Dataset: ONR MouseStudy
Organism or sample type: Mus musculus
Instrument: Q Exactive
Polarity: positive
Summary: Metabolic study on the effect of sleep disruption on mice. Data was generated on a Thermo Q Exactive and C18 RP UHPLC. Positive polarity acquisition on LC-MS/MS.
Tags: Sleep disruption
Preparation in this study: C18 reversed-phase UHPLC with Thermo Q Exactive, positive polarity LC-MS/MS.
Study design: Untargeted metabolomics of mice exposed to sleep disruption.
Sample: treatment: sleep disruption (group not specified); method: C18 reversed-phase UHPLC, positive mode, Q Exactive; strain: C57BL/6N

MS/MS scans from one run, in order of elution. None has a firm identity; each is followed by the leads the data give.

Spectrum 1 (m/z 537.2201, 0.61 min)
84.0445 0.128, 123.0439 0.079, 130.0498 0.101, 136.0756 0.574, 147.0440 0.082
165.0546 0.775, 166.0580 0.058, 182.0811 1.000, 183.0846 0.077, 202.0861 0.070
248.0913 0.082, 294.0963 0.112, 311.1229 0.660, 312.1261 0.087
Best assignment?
Tentative composition C24H33N4O10+. Another ion of the same compound would help confirm this.
Peak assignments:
  311.1229 C14H19N2O6+
  294.0963 C14H16NO6+
  248.0913 C13H14NO4+
  202.0861 C12H12NO2+
  182.0811 C9H12NO3+
  165.0546 C9H9O3+
  147.0440 C9H7O2+
  136.0756 C8H10NO+
  130.0498 C5H8NO3+
  123.0439 C7H7O2+
  84.0445 C4H6NO+

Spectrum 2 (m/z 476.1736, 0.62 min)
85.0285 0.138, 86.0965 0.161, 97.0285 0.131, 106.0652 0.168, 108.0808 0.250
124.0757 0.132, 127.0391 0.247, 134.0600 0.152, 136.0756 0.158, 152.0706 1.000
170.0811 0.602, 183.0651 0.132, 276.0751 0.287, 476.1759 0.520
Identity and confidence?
Tentatively Cc1ncc(COC2OC(COC(=O)CC(C)(O)CC(=O)O)C(O)C(O)C2O)c(CO)c1O or a related isomer (C20H29NO12, [M+H]+).
Chance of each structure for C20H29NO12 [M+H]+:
  Cc1ncc(COC2OC(COC(=O)CC(C)(O)CC(=O)O)C(O)C(O)C2O)c(CO)c1O (0.23)
  other (0.77)
Peak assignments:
  476.1759 C20H30NO12+ precursor
  183.0651 C9H11O4+
  170.0811 C8H12NO3+
  152.0706 C8H10NO2+
  136.0756 C8H10NO+
  134.0600 C8H8NO+
  127.0391 C6H7O3+
  124.0757 C7H10NO+
  108.0808 C7H10N+
  106.0652 C7H8N+
  97.0285 C5H5O2+
  86.0965 C5H12N+
  85.0285 C4H5O2+

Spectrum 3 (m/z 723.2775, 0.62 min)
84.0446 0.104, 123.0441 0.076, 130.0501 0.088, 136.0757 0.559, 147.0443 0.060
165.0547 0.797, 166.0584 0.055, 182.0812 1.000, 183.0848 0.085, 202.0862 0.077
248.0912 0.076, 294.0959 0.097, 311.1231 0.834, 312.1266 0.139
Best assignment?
By mass alone: 130.0501 C5H8NO3+, 84.0446 C4H6NO+.

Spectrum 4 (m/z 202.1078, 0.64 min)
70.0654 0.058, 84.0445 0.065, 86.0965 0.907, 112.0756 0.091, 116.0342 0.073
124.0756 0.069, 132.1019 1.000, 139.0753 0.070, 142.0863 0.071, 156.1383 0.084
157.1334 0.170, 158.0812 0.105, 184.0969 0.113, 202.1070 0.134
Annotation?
Ion C9H16NO4+, likely [M+H]+ of C9H15NO4; structure open.
Peak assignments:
  202.1070 C9H16NO4+ precursor
  184.0969 C9H14NO3+ (loss of H2O)
  158.0812 C7H12NO3+ (loss of C2H4O)
  142.0863 C7H12NO2+ (loss of C2H4O2)
  139.0753 C8H11O2+ (loss of CH5NO2)
  132.1019 C6H14NO2+ (loss of C3H2O2)
  124.0756 C7H10NO+ (loss of C2H6O3)
  116.0342 C4H6NO3+ (loss of C5H10O)
  112.0756 C6H10NO+ (loss of C3H6O3)
  86.0965 C5H12N+
  84.0445 C4H6NO+
  70.0654 C4H8N+

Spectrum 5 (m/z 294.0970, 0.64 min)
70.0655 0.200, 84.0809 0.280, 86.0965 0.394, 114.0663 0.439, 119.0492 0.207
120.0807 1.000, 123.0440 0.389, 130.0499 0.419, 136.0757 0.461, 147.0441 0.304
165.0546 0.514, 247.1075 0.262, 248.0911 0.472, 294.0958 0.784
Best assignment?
Tentative composition C14H16NO6+.
Peak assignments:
  294.0958 C14H16NO6+ precursor
  248.0911 C13H14NO4+ (loss of CH2O2)
  165.0546 C9H9O3+
  147.0441 C9H7O2+
  136.0757 C8H10NO+
  130.0499 C5H8NO3+
  123.0440 C7H7O2+
  120.0807 C8H10N+
  119.0492 C8H7O+
  84.0809 C5H10N+
  70.0655 C4H8N+

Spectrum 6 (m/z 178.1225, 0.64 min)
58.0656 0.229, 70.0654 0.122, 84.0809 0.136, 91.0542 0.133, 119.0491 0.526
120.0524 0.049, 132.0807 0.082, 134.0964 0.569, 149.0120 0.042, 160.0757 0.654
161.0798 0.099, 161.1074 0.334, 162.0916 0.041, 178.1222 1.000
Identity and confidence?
The ion is C11H16NO+.
Chance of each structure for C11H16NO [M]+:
  (2-formylphenyl)methyl-trimethylazanium, C[N+](C)(C)Cc1ccccc1C=O (0.40)
  trimethyl(phenacyl)azanium, C[N+](C)(C)CC(=O)c1ccccc1 (0.23)
  other (0.37)
Peak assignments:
  178.1222 C11H16NO+ precursor
  162.0916 C10H12NO+ (loss of CH4)
  134.0964 C9H12N+ (loss of C2H4O)
  132.0807 C9H10N+ (loss of C2H6O)
  119.0491 C8H7O+ (loss of C3H9N)
  91.0542 C7H7+ (loss of C4H9NO)
  84.0809 C5H10N+ (loss of C6H6O)
  70.0654 C4H8N+
  58.0656 C3H8N+

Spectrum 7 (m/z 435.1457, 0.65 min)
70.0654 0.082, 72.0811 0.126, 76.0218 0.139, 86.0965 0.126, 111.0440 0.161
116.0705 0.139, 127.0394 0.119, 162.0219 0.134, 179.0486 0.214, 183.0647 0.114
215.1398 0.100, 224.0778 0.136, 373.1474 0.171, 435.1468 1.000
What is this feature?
By mass alone: 127.0394 C6H7O3+, 116.0705 C5H10NO2+, 86.0965 C5H12N+, 72.0811 C4H10N+, 70.0654 C4H8N+. Ranked ion formulas (unconfirmed): C14H31N2O9S2+ (score 0.12, explains 96%).

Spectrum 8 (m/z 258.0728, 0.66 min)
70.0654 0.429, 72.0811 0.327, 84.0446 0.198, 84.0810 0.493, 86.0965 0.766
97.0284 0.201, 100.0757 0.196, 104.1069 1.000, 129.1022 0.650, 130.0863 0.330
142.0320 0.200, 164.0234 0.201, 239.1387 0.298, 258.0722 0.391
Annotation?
By mass alone: 104.1069 C5H14NO+, 86.0965 C5H12N+, 84.0810 C5H10N+, 84.0446 C4H6NO+, 72.0811 C4H10N+, 70.0654 C4H8N+.

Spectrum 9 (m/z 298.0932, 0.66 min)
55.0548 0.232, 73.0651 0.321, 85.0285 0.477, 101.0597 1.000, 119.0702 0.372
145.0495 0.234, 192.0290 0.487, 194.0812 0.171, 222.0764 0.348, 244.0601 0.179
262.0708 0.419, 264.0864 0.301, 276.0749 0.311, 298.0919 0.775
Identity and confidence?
Tentative composition C13H16NO7+. This scan alone may not settle the call.
Peak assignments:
  298.0919 C13H16NO7+ precursor
  262.0708 C13H12NO5+ (loss of 2 H2O)
  244.0601 C13H10NO4+ (loss of 3 H2O)
  222.0764 C11H12NO4+ (loss of C2H4O3)
  194.0812 C10H12NO3+
  192.0290 C9H6NO4+
  145.0495 C6H9O4+
  119.0702 C5H11O3+
  101.0597 C5H9O2+
  85.0285 C4H5O2+
  73.0651 C4H9O+
  55.0548 C4H7+

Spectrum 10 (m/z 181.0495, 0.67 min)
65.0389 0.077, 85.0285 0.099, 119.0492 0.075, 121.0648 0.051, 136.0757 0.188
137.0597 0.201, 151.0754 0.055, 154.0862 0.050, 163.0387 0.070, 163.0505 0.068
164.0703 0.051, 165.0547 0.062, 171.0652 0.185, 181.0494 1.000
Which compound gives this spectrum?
Precursor loses H2O to 163.0387, CO2 to 137.0597. By mass alone: 85.0285 C4H5O2+, 65.0389 C5H5+.

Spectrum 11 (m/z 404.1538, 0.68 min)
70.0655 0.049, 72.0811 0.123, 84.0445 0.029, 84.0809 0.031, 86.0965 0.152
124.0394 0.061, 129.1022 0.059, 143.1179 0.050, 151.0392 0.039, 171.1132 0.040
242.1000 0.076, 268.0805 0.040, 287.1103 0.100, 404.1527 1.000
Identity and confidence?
Precursor loses C6H10O5 to 242.1000. By mass alone: 86.0965 C5H12N+, 84.0809 C5H10N+, 84.0445 C4H6NO+, 72.0811 C4H10N+, 70.0655 C4H8N+.

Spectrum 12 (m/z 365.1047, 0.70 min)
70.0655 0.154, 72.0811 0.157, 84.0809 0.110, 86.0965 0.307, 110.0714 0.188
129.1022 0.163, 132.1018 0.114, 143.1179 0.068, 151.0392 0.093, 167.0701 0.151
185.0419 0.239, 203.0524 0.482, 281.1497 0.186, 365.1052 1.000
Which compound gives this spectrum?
Precursor loses C6H10O5 to 203.0524, C6H12O6 to 185.0419. By mass alone: 86.0965 C5H12N+, 84.0809 C5H10N+, 72.0811 C4H10N+, 70.0655 C4H8N+.

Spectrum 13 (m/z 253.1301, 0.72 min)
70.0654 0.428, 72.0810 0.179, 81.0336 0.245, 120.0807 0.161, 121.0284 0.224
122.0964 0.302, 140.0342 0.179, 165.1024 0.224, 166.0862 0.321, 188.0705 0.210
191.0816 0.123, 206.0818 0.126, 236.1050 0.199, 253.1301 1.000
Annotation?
Tentative composition C11H17N4O3+. This scan alone may not settle the call.
Peak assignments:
  253.1301 C11H17N4O3+ precursor
  191.0816 C10H11N2O2+ (loss of CH6N2O)
  166.0862 C9H12NO2+ (loss of C2H5N3O)
  165.1024 C9H13N2O+ (loss of C2H4N2O2)
  140.0342 C6H6NO3+
  122.0964 C8H12N+
  121.0284 C7H5O2+
  120.0807 C8H10N+
  81.0336 C5H5O+
  72.0810 C4H10N+
  70.0654 C4H8N+

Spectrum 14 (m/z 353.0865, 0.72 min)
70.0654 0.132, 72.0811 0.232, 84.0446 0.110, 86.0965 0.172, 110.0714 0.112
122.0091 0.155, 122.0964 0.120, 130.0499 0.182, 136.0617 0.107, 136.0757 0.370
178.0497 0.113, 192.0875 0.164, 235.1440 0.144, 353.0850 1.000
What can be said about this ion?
By mass alone: 130.0499 C5H8NO3+, 122.0964 C8H12N+, 86.0965 C5H12N+, 84.0446 C4H6NO+, 72.0811 C4H10N+, 70.0654 C4H8N+.

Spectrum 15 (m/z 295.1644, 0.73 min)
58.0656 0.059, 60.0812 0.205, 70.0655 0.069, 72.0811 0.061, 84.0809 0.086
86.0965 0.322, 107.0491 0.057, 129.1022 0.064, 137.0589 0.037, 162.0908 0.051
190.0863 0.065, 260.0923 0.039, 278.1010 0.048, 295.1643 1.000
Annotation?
Ion C15H23N2O4+, likely [M+H]+ of C15H22N2O4; structure open. This scan alone may not settle the call.
Peak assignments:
  295.1643 C15H23N2O4+ precursor
  190.0863 C11H12NO2+
  162.0908 C10H12NO+
  137.0589 C8H9O2+
  129.1022 C6H13N2O+
  107.0491 C7H7O+
  86.0965 C5H12N+
  84.0809 C5H10N+
  72.0811 C4H10N+
  70.0655 C4H8N+
  60.0812 C3H10N+
  58.0656 C3H8N+

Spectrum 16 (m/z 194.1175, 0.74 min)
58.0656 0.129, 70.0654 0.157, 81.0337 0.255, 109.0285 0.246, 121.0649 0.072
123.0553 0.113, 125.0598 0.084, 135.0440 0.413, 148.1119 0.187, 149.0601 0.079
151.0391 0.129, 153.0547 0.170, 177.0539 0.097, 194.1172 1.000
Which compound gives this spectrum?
Ion C11H16NO2+, likely [M+H]+ of C11H15NO2; structure open.
Peak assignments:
  194.1172 C11H16NO2+ precursor
  149.0601 C9H9O2+ (loss of C2H7N)
  148.1119 C10H14N+ (loss of CH2O2)
  135.0440 C8H7O2+ (loss of C3H9N)
  125.0598 C7H9O2+ (loss of C4H7N)
  121.0649 C8H9O+ (loss of C3H7NO)
  109.0285 C6H5O2+ (loss of C5H11N)
  81.0337 C5H5O+
  70.0654 C4H8N+
  58.0656 C3H8N+

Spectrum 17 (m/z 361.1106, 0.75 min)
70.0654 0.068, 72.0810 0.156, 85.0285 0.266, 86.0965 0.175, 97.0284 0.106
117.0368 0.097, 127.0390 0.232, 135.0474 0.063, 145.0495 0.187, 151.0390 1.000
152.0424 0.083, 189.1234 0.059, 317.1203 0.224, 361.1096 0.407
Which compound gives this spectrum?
Precursor loses CO2 to 317.1203. By mass alone: 86.0965 C5H12N+, 85.0285 C4H5O2+, 72.0810 C4H10N+, 70.0654 C4H8N+.

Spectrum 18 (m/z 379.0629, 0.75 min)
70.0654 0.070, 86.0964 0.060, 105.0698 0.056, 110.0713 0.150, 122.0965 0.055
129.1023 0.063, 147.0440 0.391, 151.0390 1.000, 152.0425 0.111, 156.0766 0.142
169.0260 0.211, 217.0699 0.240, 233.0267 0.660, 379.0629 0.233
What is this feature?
[M+Na]+ of C15H16O10, probably Coumaroyl + C6H9O8, O=C(C=Cc1ccc(O)cc1)OC(C(=O)O)C(O)C(O)C(O)C(=O)O.
Chance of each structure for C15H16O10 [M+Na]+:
  Coumaroyl + C6H9O8, O=C(C=Cc1ccc(O)cc1)OC(C(=O)O)C(O)C(O)C(O)C(=O)O (0.81)
  other (0.19)
Peak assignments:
  379.0629 C15H16NaO10+ precursor
  233.0267 C6H10NaO8+
  217.0699 C9H13O6+
  169.0260 C9H6NaO2+
  151.0390 C8H7O3+
  147.0440 C9H7O2+ coumaroyl acylium
  105.0698 C8H9+

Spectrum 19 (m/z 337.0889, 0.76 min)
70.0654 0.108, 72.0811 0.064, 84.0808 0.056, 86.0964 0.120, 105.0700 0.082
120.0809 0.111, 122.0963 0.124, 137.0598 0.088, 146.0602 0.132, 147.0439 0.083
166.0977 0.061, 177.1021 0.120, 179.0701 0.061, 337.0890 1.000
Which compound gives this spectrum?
By mass alone: 122.0963 C8H12N+, 120.0809 C8H10N+, 105.0700 C8H9+, 86.0964 C5H12N+, 84.0808 C5H10N+, 72.0811 C4H10N+, 70.0654 C4H8N+.

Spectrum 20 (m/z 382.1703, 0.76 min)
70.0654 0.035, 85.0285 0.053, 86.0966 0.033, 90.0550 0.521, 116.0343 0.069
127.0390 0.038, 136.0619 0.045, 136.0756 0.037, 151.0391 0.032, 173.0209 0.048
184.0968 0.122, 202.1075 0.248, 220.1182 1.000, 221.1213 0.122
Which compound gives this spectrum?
Tentatively CC(C)(COC1OC(CO)C(O)C(O)C1O)C(O)C(=O)NCCC(=O)O or a related isomer (C15H27NO10, [M+H]+). Class: Fatty Acyls.
Chance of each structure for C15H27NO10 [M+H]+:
  CC(C)(COC1OC(CO)C(O)C(O)C1O)C(O)C(=O)NCCC(=O)O (0.22)
  other (0.78)
Peak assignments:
  220.1182 C9H18NO5+
  202.1075 C9H16NO4+
  184.0968 C9H14NO3+
  116.0343 C4H6NO3+
  90.0550 C3H8NO2+
  85.0285 C4H5O2+

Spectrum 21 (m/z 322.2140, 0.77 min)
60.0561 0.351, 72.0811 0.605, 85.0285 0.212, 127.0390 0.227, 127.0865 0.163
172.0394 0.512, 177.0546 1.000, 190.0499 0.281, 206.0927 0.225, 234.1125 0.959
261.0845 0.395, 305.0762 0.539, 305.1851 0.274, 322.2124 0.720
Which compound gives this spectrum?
Ion C17H28N3O3+, likely [M+H]+ of C17H27N3O3; structure open.
Chance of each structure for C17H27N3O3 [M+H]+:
  COc1cc(C=CC(=O)NCCCCNCCCN)ccc1O (0.22)
  COc1cc(C=CC(=O)NCCCNCCCCN)ccc1O (in silico) (0.11)
  other (0.67)
Peak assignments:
  322.2124 C17H28N3O3+ precursor
  305.1851 C17H25N2O3+ (loss of NH3)
  234.1125 C13H16NO3+ (loss of C4H12N2)
  206.0927 C10H12N3O2+
  177.0546 C10H9O3+
  172.0394 C10H6NO2+
  127.0865 C6H11N2O+
  127.0390 C6H7O3+
  85.0285 C4H5O2+
  72.0811 C4H10N+

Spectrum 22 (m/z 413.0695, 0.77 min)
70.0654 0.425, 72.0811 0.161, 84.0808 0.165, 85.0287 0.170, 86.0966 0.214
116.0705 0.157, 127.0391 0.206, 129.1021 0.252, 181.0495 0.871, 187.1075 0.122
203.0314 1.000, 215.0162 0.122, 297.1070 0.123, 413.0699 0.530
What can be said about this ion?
Ranked ion formulas (unconfirmed): C11H18N4O11P+ (score 0.53, explains 96%). The first would be C11H17N4O11P as [M+H]+. If C11H18N4O11P+: assigned ions: 203.0314 C4H12O7P+, 187.1075 C8H15N2O3+, 129.1021 C6H13N2O+, 127.0391 C6H7O3+, 116.0705 C5H10NO2+, 86.0966 C5H12N+, 85.0287 C4H5O2+, 84.0808 C5H10N+, 72.0811 C4H10N+, 70.0654 C4H8N+.

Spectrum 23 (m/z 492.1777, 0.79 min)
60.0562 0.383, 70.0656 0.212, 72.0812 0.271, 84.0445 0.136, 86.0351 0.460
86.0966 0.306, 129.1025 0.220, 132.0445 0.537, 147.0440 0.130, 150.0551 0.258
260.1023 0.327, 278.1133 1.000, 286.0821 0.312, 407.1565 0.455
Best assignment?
By mass alone: 129.1025 C6H13N2O+, 86.0966 C5H12N+, 84.0445 C4H6NO+, 72.0812 C4H10N+, 70.0656 C4H8N+.

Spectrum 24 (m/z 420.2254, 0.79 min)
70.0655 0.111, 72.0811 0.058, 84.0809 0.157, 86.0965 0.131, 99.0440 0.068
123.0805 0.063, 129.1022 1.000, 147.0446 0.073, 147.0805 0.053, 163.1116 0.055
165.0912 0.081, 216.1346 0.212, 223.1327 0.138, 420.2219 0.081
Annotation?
By mass alone: 86.0965 C5H12N+, 84.0809 C5H10N+, 72.0811 C4H10N+, 70.0655 C4H8N+.

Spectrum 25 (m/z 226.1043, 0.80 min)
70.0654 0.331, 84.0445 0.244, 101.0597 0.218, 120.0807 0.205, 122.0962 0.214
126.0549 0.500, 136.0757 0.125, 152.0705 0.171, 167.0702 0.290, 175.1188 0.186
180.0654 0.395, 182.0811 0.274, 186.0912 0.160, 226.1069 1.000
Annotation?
By mass alone: 84.0445 C4H6NO+, 70.0654 C4H8N+.

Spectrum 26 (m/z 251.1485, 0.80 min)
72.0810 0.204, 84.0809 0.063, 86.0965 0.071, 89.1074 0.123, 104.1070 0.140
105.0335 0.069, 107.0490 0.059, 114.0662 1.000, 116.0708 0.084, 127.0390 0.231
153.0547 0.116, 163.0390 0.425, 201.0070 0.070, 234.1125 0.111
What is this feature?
By mass alone: 116.0708 C5H10NO2+, 104.1070 C5H14NO+, 89.1074 C4H13N2+, 86.0965 C5H12N+, 84.0809 C5H10N+, 72.0810 C4H10N+.

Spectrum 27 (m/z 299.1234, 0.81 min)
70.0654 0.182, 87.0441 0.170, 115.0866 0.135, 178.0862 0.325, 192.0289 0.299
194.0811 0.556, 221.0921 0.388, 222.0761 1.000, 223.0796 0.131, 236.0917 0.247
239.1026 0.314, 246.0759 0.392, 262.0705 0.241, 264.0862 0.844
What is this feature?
The ion is C13H19N2O6+. This scan alone may not settle the call.
Peak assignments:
  264.0862 C13H14NO5+ (loss of H2O + NH3)
  246.0759 C13H12NO4+ (loss of 2 H2O + NH3)
  239.1026 C11H15N2O4+ (loss of C2H4O2)
  236.0917 C12H14NO4+ (loss of CH5NO2)
  222.0761 C11H12NO4+ (loss of C2H7NO2)
  221.0921 C11H13N2O3+ (loss of C2H6O3)
  194.0811 C10H12NO3+
  178.0862 C10H12NO2+
  115.0866 C5H11N2O+
  87.0441 C4H7O2+
  70.0654 C4H8N+

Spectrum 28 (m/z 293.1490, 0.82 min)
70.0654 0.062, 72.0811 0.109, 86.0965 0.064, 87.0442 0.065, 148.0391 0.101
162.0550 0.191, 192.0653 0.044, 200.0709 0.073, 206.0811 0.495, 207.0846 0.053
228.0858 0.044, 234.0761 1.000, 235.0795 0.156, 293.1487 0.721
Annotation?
Tentative composition C15H21N2O4+. This scan alone may not settle the call.
Peak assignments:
  293.1487 C15H21N2O4+ precursor
  234.0761 C12H12NO4+ (loss of C3H9N)
  206.0811 C11H12NO3+ (loss of C4H9NO)
  200.0709 C12H10NO2+ (loss of C3H11NO2)
  192.0653 C10H10NO3+
  162.0550 C9H8NO2+
  148.0391 C8H6NO2+
  87.0442 C4H7O2+
  86.0965 C5H12N+
  72.0811 C4H10N+
  70.0654 C4H8N+

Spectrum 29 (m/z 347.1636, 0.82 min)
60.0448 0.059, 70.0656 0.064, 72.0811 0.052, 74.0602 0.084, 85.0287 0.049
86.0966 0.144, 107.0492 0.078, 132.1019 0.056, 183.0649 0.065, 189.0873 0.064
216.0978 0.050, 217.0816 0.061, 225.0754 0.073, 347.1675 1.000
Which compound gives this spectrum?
By mass alone: 86.0966 C5H12N+, 85.0287 C4H5O2+, 74.0602 C3H8NO+, 72.0811 C4H10N+, 70.0656 C4H8N+, 60.0448 C2H6NO+. Ranked ion formulas (unconfirmed): C15H27N2O5S+ (score 0.21, explains 96%).
